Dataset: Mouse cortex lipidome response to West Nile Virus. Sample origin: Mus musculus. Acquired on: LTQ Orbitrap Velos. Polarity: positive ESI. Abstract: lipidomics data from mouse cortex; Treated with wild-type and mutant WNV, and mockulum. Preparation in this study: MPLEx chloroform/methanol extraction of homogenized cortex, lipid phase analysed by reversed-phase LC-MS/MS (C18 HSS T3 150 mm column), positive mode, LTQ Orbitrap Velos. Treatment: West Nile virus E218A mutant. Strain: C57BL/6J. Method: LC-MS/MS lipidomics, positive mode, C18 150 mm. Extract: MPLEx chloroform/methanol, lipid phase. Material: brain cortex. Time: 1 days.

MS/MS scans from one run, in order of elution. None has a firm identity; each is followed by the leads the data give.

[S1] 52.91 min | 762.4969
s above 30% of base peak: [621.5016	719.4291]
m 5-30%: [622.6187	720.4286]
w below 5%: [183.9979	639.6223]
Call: Composition C41H74NNaO8P+; not identified further. This scan alone may not settle the call. Some main peaks are unassigned, so the spectrum may be mixed.

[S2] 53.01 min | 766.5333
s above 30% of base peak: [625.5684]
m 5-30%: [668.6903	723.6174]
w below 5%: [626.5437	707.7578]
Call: Ion C43H77NO8P+, likely [M+H]+ of C43H76NO8P; structure open. Class: Glycerophospholipids. This scan alone may not settle the call.

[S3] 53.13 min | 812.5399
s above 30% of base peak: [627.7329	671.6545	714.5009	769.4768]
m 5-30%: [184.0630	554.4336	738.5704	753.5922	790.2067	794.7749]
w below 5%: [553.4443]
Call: Composition C44H79NO10P+; not identified further. This scan alone may not settle the call. Some main peaks are unassigned, so the spectrum may be mixed.

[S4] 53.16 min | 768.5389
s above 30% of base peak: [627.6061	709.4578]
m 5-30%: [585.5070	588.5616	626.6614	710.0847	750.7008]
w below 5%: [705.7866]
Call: Tentative composition C43H77NO8P+. The selected precursor is its M+2 isotope peak.

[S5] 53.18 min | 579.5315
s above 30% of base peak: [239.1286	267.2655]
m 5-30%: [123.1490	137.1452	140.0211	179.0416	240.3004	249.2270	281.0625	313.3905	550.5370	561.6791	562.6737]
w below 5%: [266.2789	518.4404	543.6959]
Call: Composition C37H71O4+; not identified further. This scan alone may not settle the call.

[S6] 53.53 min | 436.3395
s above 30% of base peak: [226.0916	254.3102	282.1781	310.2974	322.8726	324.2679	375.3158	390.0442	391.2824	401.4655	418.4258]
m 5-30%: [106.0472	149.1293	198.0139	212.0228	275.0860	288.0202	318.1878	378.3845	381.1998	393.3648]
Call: Tentative composition C26H46NO4+. Some main peaks are unassigned, so the spectrum may be mixed.

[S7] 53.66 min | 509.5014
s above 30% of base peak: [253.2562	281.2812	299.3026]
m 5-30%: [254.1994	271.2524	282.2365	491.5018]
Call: Composition C32H65N2O2+; not identified further. This scan alone may not settle the call. Some main peaks are unassigned, so the spectrum may be mixed.

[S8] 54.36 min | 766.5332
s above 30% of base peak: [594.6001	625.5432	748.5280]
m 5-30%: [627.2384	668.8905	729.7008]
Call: Lipid PE 38:5 (C43H76NO8P, [M+H]+); chains and positions are not fixed. This scan alone may not settle the call.
Assigned peaks: 748.5280 C43H75NO7P+ (H2O lost)

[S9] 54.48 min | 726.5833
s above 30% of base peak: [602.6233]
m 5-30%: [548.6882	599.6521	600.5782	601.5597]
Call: Ion C42H80NO8+, likely [M+H]+ of C42H79NO8; structure open. Class: Sphingolipids. This scan alone may not settle the call.

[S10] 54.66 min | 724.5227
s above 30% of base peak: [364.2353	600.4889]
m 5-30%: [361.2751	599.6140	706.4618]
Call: Tentative composition C41H75NO7P+. Class: Glycerophospholipids. This scan alone may not settle the call.
Assigned peaks: 361.2751 C26H35N+•

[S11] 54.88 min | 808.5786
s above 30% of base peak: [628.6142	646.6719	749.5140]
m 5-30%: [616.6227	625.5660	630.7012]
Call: Tentative composition C44H84NNaO8P+.

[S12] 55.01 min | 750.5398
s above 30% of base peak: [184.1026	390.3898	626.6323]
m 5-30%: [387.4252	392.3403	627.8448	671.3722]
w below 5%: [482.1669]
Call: Tentative composition C43H77NO7P+. This scan alone may not settle the call.

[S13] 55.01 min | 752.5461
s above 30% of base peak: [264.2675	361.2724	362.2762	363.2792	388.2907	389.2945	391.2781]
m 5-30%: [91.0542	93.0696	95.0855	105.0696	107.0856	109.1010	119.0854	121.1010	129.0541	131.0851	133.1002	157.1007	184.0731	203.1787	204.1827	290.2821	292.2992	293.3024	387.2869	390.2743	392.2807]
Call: Tentative composition C43H77NO7P+. Class: Glycerophospholipids. The selected precursor is its M+2 isotope peak.

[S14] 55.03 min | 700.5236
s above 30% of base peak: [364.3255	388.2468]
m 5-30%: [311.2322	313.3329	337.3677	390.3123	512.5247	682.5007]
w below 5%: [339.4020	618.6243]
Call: Tentative composition C39H75NO7P+.

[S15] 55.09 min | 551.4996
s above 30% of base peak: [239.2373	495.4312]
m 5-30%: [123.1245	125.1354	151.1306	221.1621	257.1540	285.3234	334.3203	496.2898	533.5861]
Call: Tentative composition C35H67O4+.

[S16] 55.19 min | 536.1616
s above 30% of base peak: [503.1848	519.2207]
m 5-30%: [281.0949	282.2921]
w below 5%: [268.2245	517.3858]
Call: Likely siloxane background ion. This scan alone may not settle the call.

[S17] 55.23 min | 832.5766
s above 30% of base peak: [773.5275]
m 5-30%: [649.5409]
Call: Tentative composition C46H84NNaO8P+. Class: Glycerophospholipids. This scan alone may not settle the call.
Assigned peaks: 773.5275 C43H77NNaO7P+•

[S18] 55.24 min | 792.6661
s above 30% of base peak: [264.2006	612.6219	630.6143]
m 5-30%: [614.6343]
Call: Tentative composition C48H90NO7+.

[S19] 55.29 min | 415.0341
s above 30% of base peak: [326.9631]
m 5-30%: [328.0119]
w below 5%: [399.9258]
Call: Likely inorganic or metal-containing ion. This scan alone may not settle the call.
